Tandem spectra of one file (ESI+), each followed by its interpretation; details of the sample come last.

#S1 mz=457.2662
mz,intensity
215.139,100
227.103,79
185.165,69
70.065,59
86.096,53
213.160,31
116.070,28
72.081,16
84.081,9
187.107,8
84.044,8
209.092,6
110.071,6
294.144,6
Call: C21H37N4O7+; most likely C21H36N4O7 as [M+H]+. No structure assigned. A better scan would help confirm this. (p = 0.93). Observed at 3.0 min.
Peak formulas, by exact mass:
  294.144 C14H20N3O4+
  227.103 C10H15N2O4+
  215.139 C10H19N2O3+
  213.160 C11H21N2O2+
  209.092 C10H13N2O3+
  187.107 C8H15N2O3+
  185.165 C10H21N2O+
  116.070 C5H10NO2+
  110.071 C5H8N3+
  86.096 C5H12N+
  84.081 C5H10N+
  84.044 C4H6NO+
  72.081 C4H10N+
  70.065 C4H8N+
Possible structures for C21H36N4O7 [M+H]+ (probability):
  0.08 CC(C)CC(NC(=O)C(N)C(C)C)C(=O)NC(CCC(=O)O)C(=O)N1CCCC1C(=O)O (in silico)
  0.04 CCC(C)C(NC(=O)C(N)C(C)C)C(=O)NC(CCC(=O)O)C(=O)N1CCCC1C(=O)O (in silico)
  0.88 not listed

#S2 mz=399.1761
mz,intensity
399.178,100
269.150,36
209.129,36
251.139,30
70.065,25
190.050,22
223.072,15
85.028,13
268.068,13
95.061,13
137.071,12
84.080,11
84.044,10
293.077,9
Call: Small ions: 137.071 C7H9N2O+, 95.061 C5H7N2+, 85.028 C4H5O2+, 84.080 C5H10N+, 84.044 C4H6NO+, 70.065 C4H8N+. Possible markers: 84.080 (lysine or pipecolate immonium), 84.044 (glutamate or glutamine fragment), 70.065 (proline immonium). No confident formula. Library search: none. Observed at 2.6 min.

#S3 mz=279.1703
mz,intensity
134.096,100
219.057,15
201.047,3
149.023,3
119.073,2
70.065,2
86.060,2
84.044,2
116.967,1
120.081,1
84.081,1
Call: Ion formula probably C15H23N2O3+. (p = 0.53). Observed at 2.9 min.
Peak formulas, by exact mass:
  134.096 C9H12N+

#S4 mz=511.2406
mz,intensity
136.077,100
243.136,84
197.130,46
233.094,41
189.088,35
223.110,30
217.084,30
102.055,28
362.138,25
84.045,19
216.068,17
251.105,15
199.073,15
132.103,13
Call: C23H35N4O9+; most likely C23H34N4O9 as [M+H]+. No structure assigned. (p = 1.00). Observed at 3.0 min.
Peak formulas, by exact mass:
  362.138 C22H20NO4+
  251.105 C15H13N3O+•
  243.136 C14H17N3O+•
  233.094 C15H11N3+•
  223.110 C14H13N3+•
  217.084 C11H11N3O2+•
  216.068 C15H8N2+•
  132.103 C6H14NO2+
  102.055 C4H8NO2+
  84.045 C4H6NO+

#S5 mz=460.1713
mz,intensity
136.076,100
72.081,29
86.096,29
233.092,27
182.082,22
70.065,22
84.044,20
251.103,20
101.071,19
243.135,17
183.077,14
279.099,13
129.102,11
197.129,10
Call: Tentatively Tyr-Asp-Tyr, NC(Cc1ccc(O)cc1)C(=O)NC(CC(=O)O)C(=O)NC(Cc1ccc(O)cc1)C(=O)O or a related isomer (C22H25N3O8, [M+H]+). Likely class: Polypeptides. (p = 0.52). Observed at 2.6 min.
Peak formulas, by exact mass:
  279.099 C16H13N3O2+•
  251.103 C12H15N2O4+
  243.135 C11H19N2O4+
  233.092 C12H13N2O3+
  197.129 C10H17N2O2+
  183.077 C8H11N2O3+
  182.082 C9H12NO3+
  136.076 C8H10NO+
  129.102 C6H13N2O+
  101.071 C4H9N2O+
  86.096 C5H12N+
  84.044 C4H6NO+
  72.081 C4H10N+
  70.065 C4H8N+
Possible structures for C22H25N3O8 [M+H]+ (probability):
  0.43 Tyr-Asp-Tyr, NC(Cc1ccc(O)cc1)C(=O)NC(CC(=O)O)C(=O)NC(Cc1ccc(O)cc1)C(=O)O
  0.57 not listed

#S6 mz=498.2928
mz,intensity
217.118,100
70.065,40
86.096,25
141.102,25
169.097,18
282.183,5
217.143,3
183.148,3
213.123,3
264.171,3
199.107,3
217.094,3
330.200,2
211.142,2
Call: C23H40N5O7+; most likely C23H39N5O7 as [M+H]+. No structure assigned. (p = 0.84). Observed at 3.0 min.
Peak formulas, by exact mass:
  217.118 C9H17N2O4+
  169.097 C8H13N2O2+
  141.102 C7H13N2O+
  86.096 C5H12N+
  70.065 C4H8N+

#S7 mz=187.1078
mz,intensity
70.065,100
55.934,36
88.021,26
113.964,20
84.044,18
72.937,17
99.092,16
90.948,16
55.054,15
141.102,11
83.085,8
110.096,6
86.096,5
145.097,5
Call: Ion formula probably C8H15N2O3+. This ion alone may not settle the call. (p = 0.76). Observed at 2.7 min.
Peak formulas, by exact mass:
  145.097 C6H13N2O2+
  141.102 C7H13N2O+
  110.096 C7H12N+
  99.092 C5H11N2+
  86.096 C5H12N+
  84.044 C4H6NO+
  83.085 C6H11+
  70.065 C4H8N+
  55.054 C4H7+

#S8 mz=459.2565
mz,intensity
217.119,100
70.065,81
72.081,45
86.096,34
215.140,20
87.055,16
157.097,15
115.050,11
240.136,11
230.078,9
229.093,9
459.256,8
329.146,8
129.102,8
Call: Ion formula probably C19H35N6O7+. This ion alone may not settle the call. (p = 0.60). Observed at 2.6 min.
Peak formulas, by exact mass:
  459.256 C19H35N6O7+ (precursor)
  329.146 C13H21N4O6+
  240.136 C13H20O4+•
  229.093 C8H13N4O4+
  215.140 C10H19N2O3+
  157.097 C7H13N2O2+
  129.102 C6H13N2O+
  115.050 C4H7N2O2+
  87.055 C3H7N2O+
  86.096 C5H12N+
  72.081 C4H10N+
  70.065 C4H8N+

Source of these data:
Organism or sample type: Amycolatopsis japonicum
Instrument: Orbitrap ID-X
Preparation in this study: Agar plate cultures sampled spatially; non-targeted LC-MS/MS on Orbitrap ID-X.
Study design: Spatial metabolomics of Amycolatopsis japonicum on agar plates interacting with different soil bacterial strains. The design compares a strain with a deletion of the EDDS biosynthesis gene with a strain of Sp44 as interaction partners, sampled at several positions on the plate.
This injection: setting: agar plate
Title: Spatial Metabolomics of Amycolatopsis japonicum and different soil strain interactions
